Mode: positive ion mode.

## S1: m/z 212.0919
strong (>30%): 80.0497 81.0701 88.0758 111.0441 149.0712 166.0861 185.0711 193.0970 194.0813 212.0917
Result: Mass differences fit H2O to 194.0813, CH2O2 to 166.0861, C5H8O4 to 80.0497. Fragments with one fitting formula: 111.0441 C6H7O2+, 88.0758 C4H10NO+, 81.0701 C6H9+, 80.0497 C5H6N+. Retention time: 54 s.

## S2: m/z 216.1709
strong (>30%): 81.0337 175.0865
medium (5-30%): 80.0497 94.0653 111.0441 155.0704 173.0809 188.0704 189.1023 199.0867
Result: The ion is C10H22N3O2+. A better scan would help confirm this. Retention time: 56 s.

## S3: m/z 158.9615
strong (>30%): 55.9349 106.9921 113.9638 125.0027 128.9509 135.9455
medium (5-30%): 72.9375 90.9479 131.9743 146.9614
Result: Reads as inorganic or metal-containing ion. Retention time: 58 s.

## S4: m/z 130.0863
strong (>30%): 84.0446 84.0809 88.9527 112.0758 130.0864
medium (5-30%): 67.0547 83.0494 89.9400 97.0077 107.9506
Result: Ion C6H12NO2+, likely [M+H]+ of C6H11NO2; structure open. Retention time: 62 s.

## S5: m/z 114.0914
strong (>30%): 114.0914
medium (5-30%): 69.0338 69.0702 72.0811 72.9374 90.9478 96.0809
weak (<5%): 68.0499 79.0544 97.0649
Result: Ion C6H12NO+, likely [M+H]+ of C6H11NO; structure open. Retention time: 62 s.
Ranked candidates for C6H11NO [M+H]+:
  Caprolactam, OC1=NCCCCC1 (13%)
  3-iminohexan-2-one, CCCC(=N)C(C)=O (5%)
  none of these (82%)

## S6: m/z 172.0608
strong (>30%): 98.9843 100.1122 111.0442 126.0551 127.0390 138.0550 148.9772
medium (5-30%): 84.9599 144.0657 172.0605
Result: The ion is C7H10NO4+. A better scan would help confirm this. Retention time: 63 s.

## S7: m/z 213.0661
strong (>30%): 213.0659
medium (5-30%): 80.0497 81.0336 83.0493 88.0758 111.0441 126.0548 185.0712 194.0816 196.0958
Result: Tentative composition C12H9N2O2+. Retention time: 67 s.

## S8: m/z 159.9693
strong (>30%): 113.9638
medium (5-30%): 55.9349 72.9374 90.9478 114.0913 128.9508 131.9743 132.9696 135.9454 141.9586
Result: Reads as inorganic or metal-containing ion. Retention time: 68 s.

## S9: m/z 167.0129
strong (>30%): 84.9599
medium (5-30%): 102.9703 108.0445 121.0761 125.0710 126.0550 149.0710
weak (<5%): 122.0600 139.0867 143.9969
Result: Likely calcium adduct ion: CaC5H7N2O2+. Retention time: 69 s.

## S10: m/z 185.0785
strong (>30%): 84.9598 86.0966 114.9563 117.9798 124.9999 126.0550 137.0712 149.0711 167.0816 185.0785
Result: Fragments with one fitting formula: 137.0712 C7H9N2O+, 126.0550 C6H8NO2+. Retention time: 70 s.

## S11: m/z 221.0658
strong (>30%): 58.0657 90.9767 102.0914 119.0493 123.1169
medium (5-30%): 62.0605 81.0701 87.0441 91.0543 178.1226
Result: Tentative composition C8H13O7+. A better scan would help confirm this. Some main peaks are unassigned, so the spectrum may be mixed. Retention time: 73 s.

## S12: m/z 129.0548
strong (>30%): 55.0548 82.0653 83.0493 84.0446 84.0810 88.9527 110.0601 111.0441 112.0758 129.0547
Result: Mass differences fit H2O to 111.0441, CH2O2 to 83.0493, C2H2O3 to 55.0548. Fragments with one fitting formula: 111.0441 C6H7O2+, 84.0446 C4H6NO+, 83.0493 C5H7O+. Commonly read as 84.0446 (glutamate or glutamine fragment), though other structures fit. Retention time: 74 s.

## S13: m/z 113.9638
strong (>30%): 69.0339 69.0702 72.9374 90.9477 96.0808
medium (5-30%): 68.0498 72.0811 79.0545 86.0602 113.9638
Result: Likely iron adduct ion: FeC2H4NO+. Retention time: 74 s.

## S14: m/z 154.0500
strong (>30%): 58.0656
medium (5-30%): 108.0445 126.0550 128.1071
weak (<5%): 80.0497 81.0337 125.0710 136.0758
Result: The ion is C7H8NO3+. This ion alone may not settle the call. Retention time: 76 s.

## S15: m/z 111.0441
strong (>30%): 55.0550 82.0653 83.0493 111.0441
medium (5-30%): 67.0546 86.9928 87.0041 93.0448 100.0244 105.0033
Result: Ion C6H7O2+, likely [M+H]+ of C6H6O2; structure open. Retention time: 77 s.

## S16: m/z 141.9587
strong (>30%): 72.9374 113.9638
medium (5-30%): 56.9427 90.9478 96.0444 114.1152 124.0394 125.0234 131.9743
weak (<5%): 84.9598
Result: Reads as inorganic or metal-containing ion. Retention time: 78 s.

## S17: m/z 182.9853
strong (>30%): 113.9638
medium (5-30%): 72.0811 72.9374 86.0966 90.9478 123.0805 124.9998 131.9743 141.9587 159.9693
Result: Reads as inorganic or metal-containing ion. Retention time: 79 s.

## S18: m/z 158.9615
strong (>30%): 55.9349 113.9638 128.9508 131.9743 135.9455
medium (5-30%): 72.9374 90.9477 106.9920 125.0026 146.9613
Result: Reads as inorganic or metal-containing ion. Retention time: 80 s.

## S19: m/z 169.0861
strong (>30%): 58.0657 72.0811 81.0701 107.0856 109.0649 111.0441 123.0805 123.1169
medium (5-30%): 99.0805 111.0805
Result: Ion C9H13O3+, likely [M+H]+ of C9H12O3; structure open. Retention time: 80 s.

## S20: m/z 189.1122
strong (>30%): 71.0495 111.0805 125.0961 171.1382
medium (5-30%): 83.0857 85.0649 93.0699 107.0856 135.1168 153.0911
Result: Ion C9H17O4+, likely [M+H]+ of C9H16O4; structure open. Retention time: 80 s.

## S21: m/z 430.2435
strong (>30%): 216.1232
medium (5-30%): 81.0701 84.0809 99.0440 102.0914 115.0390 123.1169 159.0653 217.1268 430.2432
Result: Likely COC(=O)CCC(=O)OCCN1C(C)(C)CC(OC(=O)CCC(=O)OC)CC1(C)C (C21H35NO8, [M+H]+). Class: Carboxylic acids and derivatives. Retention time: 82 s.
Ranked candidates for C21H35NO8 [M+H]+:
  COC(=O)CCC(=O)OCCN1C(C)(C)CC(OC(=O)CCC(=O)OC)CC1(C)C (78%)
  none of these (22%)

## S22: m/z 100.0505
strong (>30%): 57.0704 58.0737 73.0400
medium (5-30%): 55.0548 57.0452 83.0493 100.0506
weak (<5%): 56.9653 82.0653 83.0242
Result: Ion C3H6N3O+, likely [M+H]+ of C3H5N3O; structure open. Some main peaks are unassigned, so the spectrum may be mixed. Retention time: 89 s.

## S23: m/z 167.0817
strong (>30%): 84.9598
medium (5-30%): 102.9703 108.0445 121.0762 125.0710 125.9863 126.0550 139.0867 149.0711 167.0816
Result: Ion C8H11N2O2+, likely [M+H]+ of C8H10N2O2; structure open. Some main peaks are unassigned, so the spectrum may be mixed. Retention time: 90 s.

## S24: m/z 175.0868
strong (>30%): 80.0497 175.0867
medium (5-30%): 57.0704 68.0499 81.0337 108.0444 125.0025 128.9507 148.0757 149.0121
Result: Tentative composition C10H11N2O+. Retention time: 91 s.

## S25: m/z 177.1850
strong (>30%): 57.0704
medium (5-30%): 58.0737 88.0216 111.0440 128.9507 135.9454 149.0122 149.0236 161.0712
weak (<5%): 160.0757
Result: Tentative composition C10H25O2+. Retention time: 92 s.
Ranked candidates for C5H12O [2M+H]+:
  Methyl tert-butyl ether, COC(C)(C)C (30%)
  none of these (70%)

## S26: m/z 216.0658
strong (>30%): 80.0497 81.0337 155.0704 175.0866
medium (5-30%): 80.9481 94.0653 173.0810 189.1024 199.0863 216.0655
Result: The ion is C12H10NO3+. This ion alone may not settle the call. Retention time: 93 s.

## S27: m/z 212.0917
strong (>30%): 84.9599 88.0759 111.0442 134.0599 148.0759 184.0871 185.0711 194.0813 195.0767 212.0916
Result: Mass differences fit H2O to 194.0813, CH2O2 + H2O to 148.0759. Fragments with one fitting formula: 134.0599 C8H8NO+, 111.0442 C6H7O2+, 88.0759 C4H10NO+. Retention time: 93 s.

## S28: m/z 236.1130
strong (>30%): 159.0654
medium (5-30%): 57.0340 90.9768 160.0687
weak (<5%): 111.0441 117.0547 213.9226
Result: Likely triacetin, CC(=O)OCC(COC(C)=O)OC(C)=O (C9H14O6, [M+NH4]+). Retention time: 96 s.
Ranked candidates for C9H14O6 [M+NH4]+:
  triacetin, CC(=O)OCC(COC(C)=O)OC(C)=O (89%)
  none of these (11%)

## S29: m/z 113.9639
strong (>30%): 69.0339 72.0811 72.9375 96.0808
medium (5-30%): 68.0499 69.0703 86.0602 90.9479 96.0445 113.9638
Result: Likely iron adduct ion: FeC2H4NO+. A better scan would help confirm this. Retention time: 96 s.

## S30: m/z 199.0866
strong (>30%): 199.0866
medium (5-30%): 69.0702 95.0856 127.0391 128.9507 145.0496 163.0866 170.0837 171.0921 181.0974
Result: Mass differences fit CO to 171.0921. Fragments with one fitting formula: 171.0921 C11H11N2+, 95.0856 C7H11+. Retention time: 97 s.

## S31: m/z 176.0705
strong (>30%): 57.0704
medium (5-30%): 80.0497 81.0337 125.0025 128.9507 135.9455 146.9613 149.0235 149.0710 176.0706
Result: The ion is C10H10NO2+. A better scan would help confirm this. Retention time: 100 s.

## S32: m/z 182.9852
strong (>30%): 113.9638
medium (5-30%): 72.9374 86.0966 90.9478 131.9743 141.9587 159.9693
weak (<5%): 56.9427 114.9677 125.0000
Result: Reads as inorganic or metal-containing ion. Retention time: 101 s.

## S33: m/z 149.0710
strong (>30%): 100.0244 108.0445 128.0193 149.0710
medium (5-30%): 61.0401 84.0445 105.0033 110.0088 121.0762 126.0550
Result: The ion is C8H9N2O+. A better scan would help confirm this. Some main peaks are unassigned, so the spectrum may be mixed. Retention time: 101 s.

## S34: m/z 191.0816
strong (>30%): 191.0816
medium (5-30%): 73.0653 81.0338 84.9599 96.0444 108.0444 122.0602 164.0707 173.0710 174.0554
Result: The ion is C10H11N2O2+. Retention time: 102 s.

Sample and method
Sample origin: Homo sapiens
MS platform: Q Exactive
Run details: material: human milk
Tags: Human milk, Breastmilk
